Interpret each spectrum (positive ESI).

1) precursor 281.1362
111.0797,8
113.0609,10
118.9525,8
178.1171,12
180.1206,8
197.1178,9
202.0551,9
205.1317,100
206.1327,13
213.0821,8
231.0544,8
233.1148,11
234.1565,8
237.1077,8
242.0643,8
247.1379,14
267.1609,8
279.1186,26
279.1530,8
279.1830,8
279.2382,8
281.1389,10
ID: Best ion formula, uncertain: C15H21O5+. This scan alone may not settle the call. Some main peaks are unassigned, so the spectrum may be mixed. RT 3.0 min.

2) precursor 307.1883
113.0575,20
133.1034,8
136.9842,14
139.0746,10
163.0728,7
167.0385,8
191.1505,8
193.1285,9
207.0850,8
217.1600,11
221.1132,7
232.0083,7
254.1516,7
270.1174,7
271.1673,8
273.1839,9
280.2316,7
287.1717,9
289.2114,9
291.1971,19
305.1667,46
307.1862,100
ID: Best ion formula, uncertain: C18H27O4+. This scan alone may not settle the call. RT 3.3 min.

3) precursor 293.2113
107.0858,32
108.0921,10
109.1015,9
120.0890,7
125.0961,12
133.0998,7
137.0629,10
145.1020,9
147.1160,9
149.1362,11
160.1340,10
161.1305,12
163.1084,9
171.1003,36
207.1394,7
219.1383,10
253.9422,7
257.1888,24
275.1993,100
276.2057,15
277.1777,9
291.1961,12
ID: Likely the lipid FA 18:4;O (C18H28O3, [M+H]+). RT 3.3 min.
Peaks:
  107.0858 C8H11+ (C10H18O3 lost)
  109.1015 C8H13+ (C10H16O3 lost)
  125.0961 C8H13O+ (C10H16O2 lost)
  133.0998 C10H13+ (C8H16O3 lost)
  145.1020 C11H13+ (C7H16O3 lost)
  147.1160 C11H15+ (C7H14O3 lost)
  161.1305 C12H17+ (C6H12O3 lost)
  171.1003 C9H15O3+ (C9H14 lost)
  207.1394 C13H19O2+ (C5H10O lost)
  219.1383 C14H19O2+ (C4H10O lost)
  257.1888 C18H25O+ (2 H2O lost)
  275.1993 C18H27O2+ (H2O lost)
  277.1777 C17H25O3+ (CH4 lost)

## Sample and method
Sample origin: Cyanobacteria
Mass spectrometer: maXis
Preparation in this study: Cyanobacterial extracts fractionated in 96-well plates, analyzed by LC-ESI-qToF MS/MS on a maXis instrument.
Method: LC-ESI-qToF MS/MS, maXis
Title: Cyanobacteria
Accession: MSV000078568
